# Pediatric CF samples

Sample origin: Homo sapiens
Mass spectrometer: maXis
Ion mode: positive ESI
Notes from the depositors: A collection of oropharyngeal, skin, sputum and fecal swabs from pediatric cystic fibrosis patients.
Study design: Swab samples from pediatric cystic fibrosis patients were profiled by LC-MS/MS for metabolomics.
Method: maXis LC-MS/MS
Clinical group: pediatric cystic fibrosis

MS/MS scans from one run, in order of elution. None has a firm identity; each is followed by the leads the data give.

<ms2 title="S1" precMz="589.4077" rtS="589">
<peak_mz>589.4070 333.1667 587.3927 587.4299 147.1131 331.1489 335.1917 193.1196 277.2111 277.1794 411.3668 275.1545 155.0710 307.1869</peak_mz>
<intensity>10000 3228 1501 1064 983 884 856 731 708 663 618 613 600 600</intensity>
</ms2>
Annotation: Best ion formula, uncertain: C35H57O7+. This scan alone may not settle the call.

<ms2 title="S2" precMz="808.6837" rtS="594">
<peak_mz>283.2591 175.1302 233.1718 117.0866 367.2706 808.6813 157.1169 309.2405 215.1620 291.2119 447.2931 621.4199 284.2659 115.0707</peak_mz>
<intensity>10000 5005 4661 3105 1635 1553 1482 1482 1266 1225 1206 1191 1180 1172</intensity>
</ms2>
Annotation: Best ion formula, uncertain: C45H94NO10+. This scan alone may not settle the call. Some main peaks are unassigned, so the spectrum may be mixed.

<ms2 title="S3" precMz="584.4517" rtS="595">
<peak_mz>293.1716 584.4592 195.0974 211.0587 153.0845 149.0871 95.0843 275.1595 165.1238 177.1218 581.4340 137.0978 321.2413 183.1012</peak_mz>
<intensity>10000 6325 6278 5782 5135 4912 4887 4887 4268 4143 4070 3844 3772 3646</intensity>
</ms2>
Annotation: Best ion formula, uncertain: C33H62NO7+. This scan alone may not settle the call.

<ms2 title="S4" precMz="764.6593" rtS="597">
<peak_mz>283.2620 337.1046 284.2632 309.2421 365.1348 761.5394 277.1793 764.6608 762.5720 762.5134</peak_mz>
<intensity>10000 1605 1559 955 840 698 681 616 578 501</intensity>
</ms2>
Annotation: Best ion formula, uncertain: C43H90NO9+. This scan alone may not settle the call.
Peak formulas, by exact mass: 277.1793 C17H25O3+; 283.2620 C18H35O2+; 309.2421 C19H33O3+; 764.6608 C43H90NO9+ (precursor)
Possible structures for C43H86O9 [M+NH4]+ (probability): CCCCCCCCCCCCCCCC(=O)OCCOCCOCCOCCOCCOCCOCCOCCCCCCCCCCCCC: 0.34; none of these: 0.66

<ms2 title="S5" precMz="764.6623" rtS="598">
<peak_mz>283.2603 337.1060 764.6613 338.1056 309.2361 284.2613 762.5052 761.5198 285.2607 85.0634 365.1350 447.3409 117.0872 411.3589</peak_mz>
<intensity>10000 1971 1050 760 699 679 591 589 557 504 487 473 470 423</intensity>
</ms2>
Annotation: Best ion formula, uncertain: C43H90NO9+. This scan alone may not settle the call. Some main peaks are unassigned, so the spectrum may be mixed.

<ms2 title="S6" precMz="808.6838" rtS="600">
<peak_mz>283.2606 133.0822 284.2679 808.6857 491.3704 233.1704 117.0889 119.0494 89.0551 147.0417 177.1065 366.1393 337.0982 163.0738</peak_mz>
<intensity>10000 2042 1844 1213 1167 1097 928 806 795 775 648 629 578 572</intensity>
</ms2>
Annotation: Best ion formula, uncertain: C45H94NO10+. This scan alone may not settle the call.

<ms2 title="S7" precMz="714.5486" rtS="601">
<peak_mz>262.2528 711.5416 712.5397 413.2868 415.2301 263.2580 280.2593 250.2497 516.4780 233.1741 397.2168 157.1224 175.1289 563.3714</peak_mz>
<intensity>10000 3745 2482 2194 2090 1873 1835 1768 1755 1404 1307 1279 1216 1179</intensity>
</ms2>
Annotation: Probably HexCer 34:2;O3, C40H75NO9, as [M+H]+.
Peak formulas, by exact mass: 157.1224 C9H17O2+; 233.1741 C12H25O4+; 262.2528 C18H32N+; 413.2868 C23H41O6+; 415.2301 C21H35O8+; 516.4780 C34H62NO2+ (loss of C6H14O7)

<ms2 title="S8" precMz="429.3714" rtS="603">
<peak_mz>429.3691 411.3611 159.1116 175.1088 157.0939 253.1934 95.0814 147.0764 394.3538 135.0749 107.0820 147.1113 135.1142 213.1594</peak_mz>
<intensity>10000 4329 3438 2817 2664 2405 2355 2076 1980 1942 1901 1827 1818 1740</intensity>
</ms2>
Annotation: Composition C29H49O2+; not identified further. Some main peaks are unassigned, so the spectrum may be mixed.

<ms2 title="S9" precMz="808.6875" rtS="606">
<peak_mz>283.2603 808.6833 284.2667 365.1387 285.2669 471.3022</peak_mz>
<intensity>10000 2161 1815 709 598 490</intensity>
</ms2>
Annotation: Best ion formula, uncertain: C45H94NO10+. This scan alone may not settle the call. Some main peaks are unassigned, so the spectrum may be mixed.

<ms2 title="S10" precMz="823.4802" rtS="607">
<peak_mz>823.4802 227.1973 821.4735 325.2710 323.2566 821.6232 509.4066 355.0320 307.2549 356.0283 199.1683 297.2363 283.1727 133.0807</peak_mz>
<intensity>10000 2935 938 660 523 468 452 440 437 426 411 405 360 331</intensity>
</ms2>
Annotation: Best ion formula, uncertain: C42H72NaO14+. This scan alone may not settle the call.

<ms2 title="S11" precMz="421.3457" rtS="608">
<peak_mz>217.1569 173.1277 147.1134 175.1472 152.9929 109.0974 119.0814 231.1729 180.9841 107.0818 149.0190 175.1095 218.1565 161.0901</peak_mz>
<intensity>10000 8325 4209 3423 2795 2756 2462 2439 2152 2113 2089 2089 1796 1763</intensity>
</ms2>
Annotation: Best ion formula, uncertain: C30H45O+. This scan alone may not settle the call. Some main peaks are unassigned, so the spectrum may be mixed.

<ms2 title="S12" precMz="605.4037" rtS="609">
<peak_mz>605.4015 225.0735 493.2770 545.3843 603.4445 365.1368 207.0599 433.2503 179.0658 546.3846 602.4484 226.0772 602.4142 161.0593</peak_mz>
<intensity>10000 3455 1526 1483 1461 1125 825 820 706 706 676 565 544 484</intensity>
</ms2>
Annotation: Best ion formula, uncertain: C33H58NaO8+. This scan alone may not settle the call.
Peak formulas, by exact mass: 161.0593 C10H9O2+; 225.0735 C9H14NaO5+; 493.2770 C25H42NaO8+ (loss of C8H16); 545.3843 C33H53O6+ (loss of H5NaO2); 546.3846 C31H55NaO6+•; 605.4015 C33H58NaO8+ (precursor)

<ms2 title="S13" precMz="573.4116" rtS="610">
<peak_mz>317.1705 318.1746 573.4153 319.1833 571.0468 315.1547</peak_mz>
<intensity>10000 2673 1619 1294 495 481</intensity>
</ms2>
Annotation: Likely formula C33H58O6 ([M+Na]+, ion C33H58NaO6+).
Peak formulas, by exact mass: 315.1547 C17H24NaO4+; 317.1705 C17H26NaO4+; 573.4153 C33H58NaO6+ (precursor)

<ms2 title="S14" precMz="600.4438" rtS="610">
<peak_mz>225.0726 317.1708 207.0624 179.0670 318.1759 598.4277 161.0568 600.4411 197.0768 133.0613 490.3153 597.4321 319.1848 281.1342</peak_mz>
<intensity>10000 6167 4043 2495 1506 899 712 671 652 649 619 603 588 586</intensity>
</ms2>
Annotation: Best ion formula, uncertain: C33H62NO8+. This scan alone may not settle the call. Some main peaks are unassigned, so the spectrum may be mixed.

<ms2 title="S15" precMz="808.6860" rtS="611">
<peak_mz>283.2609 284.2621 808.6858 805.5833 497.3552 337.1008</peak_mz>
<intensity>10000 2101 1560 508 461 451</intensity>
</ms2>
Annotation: [M+NH4]+ of C45H90O10; probably CCCCCCCCCCCCCCCC(=O)OCCOCCOCCOCCOCCOCCOCCOCCOCCCCCCCCCCCCC or a near isomer.
Peak formulas, by exact mass: 283.2609 C18H35O2+; 808.6858 C45H94NO10+ (precursor)
Possible structures for C45H90O10 [M+NH4]+ (probability): CCCCCCCCCCCCCCCC(=O)OCCOCCOCCOCCOCCOCCOCCOCCOCCCCCCCCCCCCC: 0.71; none of these: 0.29

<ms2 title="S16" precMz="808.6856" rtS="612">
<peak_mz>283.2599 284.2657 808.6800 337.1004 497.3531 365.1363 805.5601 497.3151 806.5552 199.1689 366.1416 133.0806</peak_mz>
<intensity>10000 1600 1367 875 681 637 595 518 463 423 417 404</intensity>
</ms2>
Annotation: Best ion formula, uncertain: C45H94NO10+. This scan alone may not settle the call. Some main peaks are unassigned, so the spectrum may be mixed.

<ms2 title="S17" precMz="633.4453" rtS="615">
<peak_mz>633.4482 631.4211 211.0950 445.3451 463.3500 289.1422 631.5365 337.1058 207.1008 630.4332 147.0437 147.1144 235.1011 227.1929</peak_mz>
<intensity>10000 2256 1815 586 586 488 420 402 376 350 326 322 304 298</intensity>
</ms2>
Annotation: Best ion formula, uncertain: C39H62NaO5+. Another ion of the same compound would help confirm this.

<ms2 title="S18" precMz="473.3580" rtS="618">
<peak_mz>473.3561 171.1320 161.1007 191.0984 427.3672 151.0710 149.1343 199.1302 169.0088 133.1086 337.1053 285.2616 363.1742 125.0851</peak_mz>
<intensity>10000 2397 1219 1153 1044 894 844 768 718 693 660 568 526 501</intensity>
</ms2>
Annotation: Best ion formula, uncertain: C28H50NaO4+. Another ion of the same compound would help confirm this.

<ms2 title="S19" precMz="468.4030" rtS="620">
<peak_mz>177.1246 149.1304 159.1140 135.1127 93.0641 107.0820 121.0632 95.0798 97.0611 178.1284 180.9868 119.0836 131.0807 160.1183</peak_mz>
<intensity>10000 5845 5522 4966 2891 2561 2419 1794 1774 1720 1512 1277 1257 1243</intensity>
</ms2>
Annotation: Best ion formula, uncertain: C28H54NO4+. Some main peaks are unassigned, so the spectrum may be mixed.

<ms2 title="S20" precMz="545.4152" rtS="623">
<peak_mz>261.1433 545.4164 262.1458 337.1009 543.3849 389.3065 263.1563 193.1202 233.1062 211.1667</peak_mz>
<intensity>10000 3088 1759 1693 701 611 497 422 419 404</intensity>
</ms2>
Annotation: Best ion formula, uncertain: C32H58NaO5+. This scan alone may not settle the call. Some main peaks are unassigned, so the spectrum may be mixed.

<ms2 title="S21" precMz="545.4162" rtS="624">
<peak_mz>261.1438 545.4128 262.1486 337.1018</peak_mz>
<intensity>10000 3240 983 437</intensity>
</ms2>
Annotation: Best ion formula, uncertain: C32H58NaO5+. This scan alone may not settle the call.

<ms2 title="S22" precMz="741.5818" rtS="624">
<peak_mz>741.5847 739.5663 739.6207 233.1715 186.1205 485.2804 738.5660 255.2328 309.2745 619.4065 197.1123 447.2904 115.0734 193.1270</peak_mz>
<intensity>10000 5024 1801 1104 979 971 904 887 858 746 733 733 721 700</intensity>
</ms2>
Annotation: Best ion formula, uncertain: C40H83N2NaO6P+. Another ion of the same compound would help confirm this.

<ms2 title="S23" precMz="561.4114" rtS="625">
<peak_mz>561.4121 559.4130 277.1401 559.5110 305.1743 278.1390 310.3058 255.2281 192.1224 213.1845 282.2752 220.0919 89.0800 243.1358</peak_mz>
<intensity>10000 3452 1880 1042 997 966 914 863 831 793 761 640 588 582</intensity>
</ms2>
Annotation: Best ion formula, uncertain: C32H58NaO6+. This scan alone may not settle the call.

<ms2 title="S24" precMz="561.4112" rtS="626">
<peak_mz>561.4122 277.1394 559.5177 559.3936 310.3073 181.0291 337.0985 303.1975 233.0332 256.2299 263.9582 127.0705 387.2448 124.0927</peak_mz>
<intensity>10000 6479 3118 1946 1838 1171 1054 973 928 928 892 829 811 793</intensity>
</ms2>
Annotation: Best ion formula, uncertain: C32H58NaO6+. This scan alone may not settle the call.

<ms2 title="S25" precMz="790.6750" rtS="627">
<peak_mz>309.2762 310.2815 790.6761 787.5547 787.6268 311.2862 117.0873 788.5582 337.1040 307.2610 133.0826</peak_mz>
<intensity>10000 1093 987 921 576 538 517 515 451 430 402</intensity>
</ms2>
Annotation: Best ion formula, uncertain: C45H92NO9+. This scan alone may not settle the call.

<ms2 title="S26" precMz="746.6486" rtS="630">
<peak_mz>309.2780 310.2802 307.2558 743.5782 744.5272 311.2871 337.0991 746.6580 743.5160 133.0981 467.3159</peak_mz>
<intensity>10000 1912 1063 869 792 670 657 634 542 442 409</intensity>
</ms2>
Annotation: Best ion formula, uncertain: C43H88NO8+. Another ion of the same compound would help confirm this.
Peak formulas, by exact mass: 309.2780 C20H37O2+

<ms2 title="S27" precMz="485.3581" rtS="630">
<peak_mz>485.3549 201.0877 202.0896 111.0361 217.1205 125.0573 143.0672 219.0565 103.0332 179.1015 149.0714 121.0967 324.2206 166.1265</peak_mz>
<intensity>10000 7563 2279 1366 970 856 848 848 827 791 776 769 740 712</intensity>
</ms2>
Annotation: Fragments with one fitting formula: 121.0967 C4H13N2O2+.

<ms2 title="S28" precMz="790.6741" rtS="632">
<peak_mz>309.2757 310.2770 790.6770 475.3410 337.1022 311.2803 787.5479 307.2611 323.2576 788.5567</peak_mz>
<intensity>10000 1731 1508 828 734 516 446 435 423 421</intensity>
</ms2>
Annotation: Best ion formula, uncertain: C45H92NO9+. This scan alone may not settle the call.

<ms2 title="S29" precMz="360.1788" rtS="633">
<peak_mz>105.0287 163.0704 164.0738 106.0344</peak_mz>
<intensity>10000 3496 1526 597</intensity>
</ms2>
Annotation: Best ion formula, uncertain: C20H26NO5+. Another ion of the same compound would help confirm this. Some main peaks are unassigned, so the spectrum may be mixed.
